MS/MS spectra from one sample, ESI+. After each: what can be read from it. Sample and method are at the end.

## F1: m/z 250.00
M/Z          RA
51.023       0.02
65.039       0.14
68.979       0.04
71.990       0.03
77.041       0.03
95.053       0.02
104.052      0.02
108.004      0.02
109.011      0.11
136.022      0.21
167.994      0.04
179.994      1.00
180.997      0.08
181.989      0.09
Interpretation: Reads as siloxane background ion. This scan alone may not settle the call. Retention time: 14.8 min.

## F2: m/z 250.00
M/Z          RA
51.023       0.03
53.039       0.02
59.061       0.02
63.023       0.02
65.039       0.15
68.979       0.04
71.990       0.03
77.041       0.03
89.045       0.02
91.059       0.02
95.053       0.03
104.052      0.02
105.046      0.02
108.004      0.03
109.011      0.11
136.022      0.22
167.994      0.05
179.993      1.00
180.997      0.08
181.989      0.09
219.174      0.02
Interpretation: Reads as siloxane background ion. This scan alone may not settle the call. Retention time: 14.7 min.

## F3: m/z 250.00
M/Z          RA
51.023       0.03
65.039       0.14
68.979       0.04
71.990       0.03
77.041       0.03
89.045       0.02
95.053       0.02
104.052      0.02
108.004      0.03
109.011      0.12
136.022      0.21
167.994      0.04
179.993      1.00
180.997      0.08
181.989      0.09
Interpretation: Reads as siloxane background ion. This scan alone may not settle the call. Retention time: 14.7 min.

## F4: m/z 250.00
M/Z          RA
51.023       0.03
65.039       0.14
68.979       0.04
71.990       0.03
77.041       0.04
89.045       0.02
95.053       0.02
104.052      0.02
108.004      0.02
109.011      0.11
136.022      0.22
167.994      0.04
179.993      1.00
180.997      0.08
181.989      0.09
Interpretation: Reads as siloxane background ion. This scan alone may not settle the call. Retention time: 14.7 min.

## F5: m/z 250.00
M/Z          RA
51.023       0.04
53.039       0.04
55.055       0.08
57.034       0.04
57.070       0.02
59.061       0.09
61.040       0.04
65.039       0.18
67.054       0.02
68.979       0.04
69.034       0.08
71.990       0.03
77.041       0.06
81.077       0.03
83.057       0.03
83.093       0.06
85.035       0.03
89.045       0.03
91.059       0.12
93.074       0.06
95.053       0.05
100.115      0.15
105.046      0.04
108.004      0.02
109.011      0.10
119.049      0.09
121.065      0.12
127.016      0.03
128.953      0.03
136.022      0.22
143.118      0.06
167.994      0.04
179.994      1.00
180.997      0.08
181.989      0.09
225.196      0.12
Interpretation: Reads as siloxane background ion. This scan alone may not settle the call. Retention time: 14.8 min.

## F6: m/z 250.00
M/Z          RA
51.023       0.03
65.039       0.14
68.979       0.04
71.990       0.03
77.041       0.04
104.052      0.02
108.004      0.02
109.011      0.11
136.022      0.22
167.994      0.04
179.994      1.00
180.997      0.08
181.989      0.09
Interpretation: Reads as siloxane background ion. This scan alone may not settle the call. Retention time: 14.8 min.

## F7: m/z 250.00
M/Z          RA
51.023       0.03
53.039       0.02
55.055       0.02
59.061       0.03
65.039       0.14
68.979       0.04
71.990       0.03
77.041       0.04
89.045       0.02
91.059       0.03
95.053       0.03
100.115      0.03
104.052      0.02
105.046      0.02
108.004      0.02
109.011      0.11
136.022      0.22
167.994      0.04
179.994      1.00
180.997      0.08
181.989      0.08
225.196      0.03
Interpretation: Reads as siloxane background ion. This scan alone may not settle the call. Retention time: 14.8 min.

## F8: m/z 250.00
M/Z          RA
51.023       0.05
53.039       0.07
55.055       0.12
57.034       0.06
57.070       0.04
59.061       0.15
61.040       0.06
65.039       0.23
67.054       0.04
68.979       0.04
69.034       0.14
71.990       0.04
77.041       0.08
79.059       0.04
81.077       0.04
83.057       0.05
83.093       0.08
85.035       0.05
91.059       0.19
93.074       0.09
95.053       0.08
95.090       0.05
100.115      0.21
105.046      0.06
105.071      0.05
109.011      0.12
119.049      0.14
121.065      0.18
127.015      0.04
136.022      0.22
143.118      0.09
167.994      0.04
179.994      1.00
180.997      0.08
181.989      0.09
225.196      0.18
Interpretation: Reads as siloxane background ion. This scan alone may not settle the call. Retention time: 14.9 min.

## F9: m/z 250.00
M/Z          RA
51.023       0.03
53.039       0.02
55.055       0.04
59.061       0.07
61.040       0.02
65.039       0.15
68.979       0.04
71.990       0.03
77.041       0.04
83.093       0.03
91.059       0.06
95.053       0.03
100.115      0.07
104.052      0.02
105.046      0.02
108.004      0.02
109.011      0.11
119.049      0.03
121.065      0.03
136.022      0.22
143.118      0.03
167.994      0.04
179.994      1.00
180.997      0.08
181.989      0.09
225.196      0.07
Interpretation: Reads as siloxane background ion. This scan alone may not settle the call. Retention time: 14.8 min.

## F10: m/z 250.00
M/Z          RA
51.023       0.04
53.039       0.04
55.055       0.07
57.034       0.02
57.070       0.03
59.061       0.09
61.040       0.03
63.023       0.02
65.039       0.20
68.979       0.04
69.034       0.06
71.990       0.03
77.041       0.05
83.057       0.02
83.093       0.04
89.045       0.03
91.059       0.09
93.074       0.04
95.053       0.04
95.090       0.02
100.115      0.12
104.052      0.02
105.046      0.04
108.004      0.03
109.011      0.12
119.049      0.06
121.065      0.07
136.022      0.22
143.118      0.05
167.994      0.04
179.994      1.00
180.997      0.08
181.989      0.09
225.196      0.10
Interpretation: Reads as siloxane background ion. This scan alone may not settle the call. Retention time: 14.8 min.

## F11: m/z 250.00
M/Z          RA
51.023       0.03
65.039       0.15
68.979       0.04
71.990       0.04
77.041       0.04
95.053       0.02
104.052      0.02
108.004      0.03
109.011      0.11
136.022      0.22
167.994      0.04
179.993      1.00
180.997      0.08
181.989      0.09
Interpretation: Reads as siloxane background ion. This scan alone may not settle the call. Retention time: 14.8 min.

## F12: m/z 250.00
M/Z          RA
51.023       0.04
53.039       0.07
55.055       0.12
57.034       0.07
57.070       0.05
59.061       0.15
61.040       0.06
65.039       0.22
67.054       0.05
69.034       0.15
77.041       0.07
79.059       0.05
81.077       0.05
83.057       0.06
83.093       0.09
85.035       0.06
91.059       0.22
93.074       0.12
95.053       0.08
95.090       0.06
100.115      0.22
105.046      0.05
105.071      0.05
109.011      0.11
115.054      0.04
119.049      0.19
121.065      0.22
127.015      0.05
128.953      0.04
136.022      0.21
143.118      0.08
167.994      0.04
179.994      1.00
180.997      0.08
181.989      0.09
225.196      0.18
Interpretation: Reads as siloxane background ion. This scan alone may not settle the call. Retention time: 14.9 min.

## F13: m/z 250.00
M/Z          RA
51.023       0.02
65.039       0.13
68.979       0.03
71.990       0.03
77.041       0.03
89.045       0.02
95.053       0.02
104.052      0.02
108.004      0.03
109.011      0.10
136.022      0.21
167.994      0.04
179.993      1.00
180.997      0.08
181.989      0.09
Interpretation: Reads as siloxane background ion. This scan alone may not settle the call. Retention time: 14.7 min.

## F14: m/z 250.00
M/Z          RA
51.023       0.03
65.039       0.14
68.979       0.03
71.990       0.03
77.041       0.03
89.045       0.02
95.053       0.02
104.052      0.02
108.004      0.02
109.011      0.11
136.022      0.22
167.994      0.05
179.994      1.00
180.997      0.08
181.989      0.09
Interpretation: Reads as siloxane background ion. This scan alone may not settle the call. Retention time: 14.8 min.

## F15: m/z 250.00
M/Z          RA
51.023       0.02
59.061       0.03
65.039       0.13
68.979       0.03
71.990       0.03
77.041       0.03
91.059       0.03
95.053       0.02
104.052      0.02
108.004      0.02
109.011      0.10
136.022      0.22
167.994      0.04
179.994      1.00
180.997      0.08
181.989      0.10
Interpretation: Reads as siloxane background ion. This scan alone may not settle the call. Retention time: 14.8 min.

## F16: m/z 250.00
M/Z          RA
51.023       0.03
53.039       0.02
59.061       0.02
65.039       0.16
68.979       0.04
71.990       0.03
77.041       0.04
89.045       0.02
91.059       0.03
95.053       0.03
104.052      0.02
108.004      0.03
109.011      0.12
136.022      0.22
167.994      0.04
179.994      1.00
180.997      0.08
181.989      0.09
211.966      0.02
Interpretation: Reads as siloxane background ion. This scan alone may not settle the call. Retention time: 14.8 min.

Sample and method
Instrument: Q Exactive HF-X
Preparation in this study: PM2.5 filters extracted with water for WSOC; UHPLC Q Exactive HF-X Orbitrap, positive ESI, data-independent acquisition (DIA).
This injection: extract: water (water-soluble organic compounds); run type: standard; material: retention time index standard mix
Project: MCOH LC-Orbitrap HRMS ESI+ WSOC Dataset
Keywords: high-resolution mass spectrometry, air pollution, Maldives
